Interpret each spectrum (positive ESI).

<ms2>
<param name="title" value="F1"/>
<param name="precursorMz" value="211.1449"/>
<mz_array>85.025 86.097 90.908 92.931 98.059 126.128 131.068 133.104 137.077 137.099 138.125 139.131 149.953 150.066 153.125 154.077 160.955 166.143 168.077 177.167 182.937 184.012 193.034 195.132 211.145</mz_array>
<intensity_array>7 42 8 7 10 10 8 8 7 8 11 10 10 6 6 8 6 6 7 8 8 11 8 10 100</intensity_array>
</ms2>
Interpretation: Likely formula C11H18N2O2 ([M+H]+, ion C11H19N2O2+). Eluted at 5.5 min.

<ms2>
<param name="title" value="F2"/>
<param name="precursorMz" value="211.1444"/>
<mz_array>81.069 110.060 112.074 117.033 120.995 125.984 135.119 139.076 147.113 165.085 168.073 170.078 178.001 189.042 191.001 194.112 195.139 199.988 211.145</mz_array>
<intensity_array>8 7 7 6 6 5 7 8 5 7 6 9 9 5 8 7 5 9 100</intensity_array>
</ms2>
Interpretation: Tentative composition C11H19N2O2+. A better scan would help confirm this. Eluted at 5.5 min.

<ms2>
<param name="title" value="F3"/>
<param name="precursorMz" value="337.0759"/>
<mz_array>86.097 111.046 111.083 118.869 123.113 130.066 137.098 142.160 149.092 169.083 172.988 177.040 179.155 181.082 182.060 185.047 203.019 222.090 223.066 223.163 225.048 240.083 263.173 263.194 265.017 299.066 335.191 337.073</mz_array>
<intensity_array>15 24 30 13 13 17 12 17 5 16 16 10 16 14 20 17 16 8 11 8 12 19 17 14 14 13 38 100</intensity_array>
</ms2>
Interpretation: By mass alone: 130.066 C9H8N+, 86.097 C5H12N+. Often a marker: 130.066 (indole methylene), 86.097 (leucine or isoleucine immonium); isomers are possible. No formula scored well. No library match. Eluted at 5.5 min.

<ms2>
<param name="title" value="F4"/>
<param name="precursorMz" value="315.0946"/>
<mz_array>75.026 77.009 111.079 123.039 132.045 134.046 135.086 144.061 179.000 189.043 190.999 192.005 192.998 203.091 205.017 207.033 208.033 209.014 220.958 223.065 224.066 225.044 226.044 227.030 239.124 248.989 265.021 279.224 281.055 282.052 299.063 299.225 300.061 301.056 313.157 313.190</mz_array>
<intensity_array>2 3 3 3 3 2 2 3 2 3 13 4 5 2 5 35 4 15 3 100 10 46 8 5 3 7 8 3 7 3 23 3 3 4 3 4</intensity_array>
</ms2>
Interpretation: Reads as siloxane background ion. Eluted at 5.6 min.

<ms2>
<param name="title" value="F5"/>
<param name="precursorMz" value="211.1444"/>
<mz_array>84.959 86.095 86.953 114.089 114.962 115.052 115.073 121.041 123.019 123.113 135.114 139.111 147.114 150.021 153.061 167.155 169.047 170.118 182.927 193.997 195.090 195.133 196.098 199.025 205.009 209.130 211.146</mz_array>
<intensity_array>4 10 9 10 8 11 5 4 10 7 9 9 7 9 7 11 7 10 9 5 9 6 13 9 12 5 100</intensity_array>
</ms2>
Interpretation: Tentative composition C11H19N2O2+. Eluted at 5.5 min.

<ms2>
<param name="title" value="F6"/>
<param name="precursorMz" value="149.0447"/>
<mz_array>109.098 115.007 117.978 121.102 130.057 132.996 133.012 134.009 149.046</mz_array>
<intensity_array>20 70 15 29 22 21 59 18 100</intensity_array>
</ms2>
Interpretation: The ion is C5H9O5+. A better scan would help confirm this. Eluted at 5.5 min.

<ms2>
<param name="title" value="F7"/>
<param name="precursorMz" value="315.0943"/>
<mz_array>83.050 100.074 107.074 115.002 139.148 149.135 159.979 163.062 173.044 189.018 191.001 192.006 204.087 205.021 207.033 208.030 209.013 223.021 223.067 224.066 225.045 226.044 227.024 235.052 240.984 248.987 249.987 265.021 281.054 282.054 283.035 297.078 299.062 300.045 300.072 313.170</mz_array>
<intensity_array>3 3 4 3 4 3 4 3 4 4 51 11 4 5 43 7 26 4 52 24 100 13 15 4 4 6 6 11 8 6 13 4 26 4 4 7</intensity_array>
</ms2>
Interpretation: Reads as siloxane background ion. Eluted at 5.5 min.

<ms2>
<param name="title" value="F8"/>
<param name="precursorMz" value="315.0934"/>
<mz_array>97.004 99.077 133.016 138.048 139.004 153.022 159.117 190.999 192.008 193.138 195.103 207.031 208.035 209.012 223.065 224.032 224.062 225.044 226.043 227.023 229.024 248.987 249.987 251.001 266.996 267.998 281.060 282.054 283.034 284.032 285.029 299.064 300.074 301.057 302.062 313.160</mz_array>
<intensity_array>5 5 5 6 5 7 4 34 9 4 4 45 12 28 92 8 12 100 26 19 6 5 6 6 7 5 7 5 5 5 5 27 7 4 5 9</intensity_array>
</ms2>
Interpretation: Reads as siloxane background ion. Eluted at 5.5 min.

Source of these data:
Species: Eggerthella sinensis
MS platform: maXis
Preparation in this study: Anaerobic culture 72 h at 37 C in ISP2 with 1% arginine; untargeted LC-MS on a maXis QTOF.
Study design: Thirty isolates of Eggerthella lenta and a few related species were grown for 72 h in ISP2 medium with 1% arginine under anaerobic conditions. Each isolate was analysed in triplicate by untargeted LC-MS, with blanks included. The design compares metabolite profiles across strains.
Setting: anaerobic, 37 C
Method: maXis
Strain: DSM16107
Time: 72 h
Medium: ISP2 with 1% arginine
Project: UCSF E lenta cultures of 30 isolates
